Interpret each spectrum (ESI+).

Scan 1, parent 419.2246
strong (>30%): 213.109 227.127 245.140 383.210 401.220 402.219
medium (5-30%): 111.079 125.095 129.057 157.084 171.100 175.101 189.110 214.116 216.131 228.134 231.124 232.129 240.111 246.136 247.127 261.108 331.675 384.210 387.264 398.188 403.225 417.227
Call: The ion is C20H35O9+. It comes off at 252 s.
Assigned peaks: 111.079 = C7H11O+; 125.095 = C8H13O+; 171.100 = C9H15O3+; 189.110 = C9H17O4+; 227.127 = C12H19O4+; 231.124 = C11H19O5+; 245.140 = C12H21O5+; 383.210 = C20H31O7+ loss of 2 H2O; 401.220 = C20H33O8+ loss of H2O

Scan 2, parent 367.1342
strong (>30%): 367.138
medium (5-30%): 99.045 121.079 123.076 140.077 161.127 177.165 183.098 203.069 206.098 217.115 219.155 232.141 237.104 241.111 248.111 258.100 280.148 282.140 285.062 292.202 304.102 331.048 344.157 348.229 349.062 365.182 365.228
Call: Tentative composition C16H24NaO8+. Another ion of the same compound would help confirm this. It comes off at 249 s.

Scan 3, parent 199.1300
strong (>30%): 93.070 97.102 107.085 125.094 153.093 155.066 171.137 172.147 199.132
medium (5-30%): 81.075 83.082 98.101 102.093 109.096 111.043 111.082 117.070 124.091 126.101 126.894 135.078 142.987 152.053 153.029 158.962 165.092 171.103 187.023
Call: Tentative composition C11H19O3+. A better scan would help confirm this. It comes off at 262 s.

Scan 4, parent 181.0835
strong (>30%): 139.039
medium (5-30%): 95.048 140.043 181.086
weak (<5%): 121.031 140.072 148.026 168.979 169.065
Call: Likely Propylparaben, CCCOC(=O)c1ccc(O)cc1 (C10H12O3, [M+H]+). It comes off at 258 s.
Chance of each structure for C10H12O3 [M+H]+: Propylparaben, CCCOC(=O)c1ccc(O)cc1 (0.72); Isopropylparaben, CC(C)OC(=O)c1ccc(O)cc1 (0.05); other (0.23)
Assigned peaks: 95.048 = C6H7O+ (piece *c1ccc(O)cc1); 139.039 = C7H7O3+ loss of C3H6; 181.086 = C10H13O3+ (precursor)

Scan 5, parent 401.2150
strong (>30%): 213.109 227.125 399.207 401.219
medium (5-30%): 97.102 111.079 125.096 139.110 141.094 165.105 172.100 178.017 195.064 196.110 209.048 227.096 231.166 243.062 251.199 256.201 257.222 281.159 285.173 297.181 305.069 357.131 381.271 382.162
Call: Tentative composition C20H33O8+. Another ion of the same compound would help confirm this. Much of the strong signal is not assigned to this ion. It comes off at 251 s.

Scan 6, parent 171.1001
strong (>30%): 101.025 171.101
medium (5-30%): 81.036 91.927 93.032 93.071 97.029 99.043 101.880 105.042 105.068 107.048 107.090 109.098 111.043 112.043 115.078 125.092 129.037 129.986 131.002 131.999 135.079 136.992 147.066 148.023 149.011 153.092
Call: Tentative composition C9H15O3+. It comes off at 250 s.

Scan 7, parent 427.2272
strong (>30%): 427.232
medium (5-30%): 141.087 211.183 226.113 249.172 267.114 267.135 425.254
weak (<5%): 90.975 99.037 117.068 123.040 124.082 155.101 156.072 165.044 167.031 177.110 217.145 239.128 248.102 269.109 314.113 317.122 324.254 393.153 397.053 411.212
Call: The ion is C20H36NaO8+. Another ion of the same compound would help confirm this. It comes off at 253 s.

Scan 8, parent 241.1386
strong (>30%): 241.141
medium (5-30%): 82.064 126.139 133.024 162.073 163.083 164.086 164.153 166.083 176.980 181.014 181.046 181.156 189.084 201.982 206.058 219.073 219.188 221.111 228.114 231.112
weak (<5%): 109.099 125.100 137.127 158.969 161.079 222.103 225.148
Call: Tentative composition C11H22NaO4+. Another ion of the same compound would help confirm this. It comes off at 257 s.

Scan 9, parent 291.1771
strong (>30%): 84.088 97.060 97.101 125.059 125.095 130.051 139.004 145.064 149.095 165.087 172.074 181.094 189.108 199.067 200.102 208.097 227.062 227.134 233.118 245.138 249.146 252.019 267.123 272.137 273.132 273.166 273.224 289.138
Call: Tentative composition C14H27O6+. A better scan would help confirm this. Much of the strong signal is not assigned to this ion. It comes off at 244 s.

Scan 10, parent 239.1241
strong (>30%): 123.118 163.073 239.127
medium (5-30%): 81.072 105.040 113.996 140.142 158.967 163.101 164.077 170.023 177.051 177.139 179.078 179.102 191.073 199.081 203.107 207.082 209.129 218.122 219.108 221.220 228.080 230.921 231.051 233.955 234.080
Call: The ion is C13H19O4+. A better scan would help confirm this. Much of the strong signal is not assigned to this ion. It comes off at 241 s.

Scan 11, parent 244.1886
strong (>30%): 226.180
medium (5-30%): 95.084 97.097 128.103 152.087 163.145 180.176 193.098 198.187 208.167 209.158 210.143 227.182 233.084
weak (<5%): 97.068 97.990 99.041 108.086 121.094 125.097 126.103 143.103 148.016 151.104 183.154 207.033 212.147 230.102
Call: Ion C13H26NO3+, likely [M+H]+ of C13H25NO3; structure open. It comes off at 249 s.
Chance of each structure for C13H25NO3 [M+H]+: N-Undecanoylglycine, CCCCCCCCCCC(=O)NCC(=O)O (0.14); other (0.86)
Assigned peaks: 95.084 = C7H11+; 125.097 = C8H13O+; 180.176 = C12H22N+ loss of CH2O2 + H2O; 198.187 = C12H24NO+ loss of CH2O2; 208.167 = C13H22NO+ loss of 2 H2O; 226.180 = C13H24NO2+ loss of H2O

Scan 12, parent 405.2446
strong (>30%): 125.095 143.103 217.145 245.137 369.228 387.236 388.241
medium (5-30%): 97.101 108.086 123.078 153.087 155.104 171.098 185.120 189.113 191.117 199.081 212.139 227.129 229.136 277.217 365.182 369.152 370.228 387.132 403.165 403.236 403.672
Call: Tentative composition C20H37O8+. It comes off at 252 s.
Assigned peaks: 97.101 = C7H13+; 125.095 = C8H13O+; 189.113 = C9H17O4+; 199.081 = C6H15O7+; 217.145 = C11H21O4+; 227.129 = C12H19O4+; 245.137 = C12H21O5+; 277.217 = C18H29O2+; 369.228 = C20H33O6+ loss of 2 H2O; 387.236 = C20H35O7+ loss of H2O

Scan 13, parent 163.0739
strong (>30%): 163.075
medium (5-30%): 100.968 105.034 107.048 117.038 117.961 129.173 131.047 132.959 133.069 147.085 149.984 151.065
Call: The ion is C10H11O2+. A better scan would help confirm this. It comes off at 251 s.

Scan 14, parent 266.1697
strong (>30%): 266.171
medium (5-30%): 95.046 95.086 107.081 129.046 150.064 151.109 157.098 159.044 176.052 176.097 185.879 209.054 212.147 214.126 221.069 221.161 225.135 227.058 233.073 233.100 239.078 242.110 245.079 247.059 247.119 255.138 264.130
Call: Tentative composition C13H25NNaO3+. Another ion of the same compound would help confirm this. Much of the strong signal is not assigned to this ion. It comes off at 250 s.

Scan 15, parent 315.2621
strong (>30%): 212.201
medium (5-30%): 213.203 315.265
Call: The ion is C17H35N2O3+. A better scan would help confirm this. It comes off at 240 s.
Chance of each structure for C17H34N2O3 [M+H]+: 2-[3-(decanoylamino)propyl-dimethylazaniumyl]acetate, CCCCCCCCCC(=O)NCCC[N+](C)(C)CC(=O)[O-] (0.43); other (0.57)
Assigned peaks: 212.201 = C13H26NO+; 315.265 = C17H35N2O3+ (precursor)

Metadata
Source: Homo sapiens
Mass spectrometer: maXis
This injection: material: hand skin swab; method: maXis Impact, ESI positive; time: 4 months after first collection (Time2); extract: ethanol-water (1:1)
Data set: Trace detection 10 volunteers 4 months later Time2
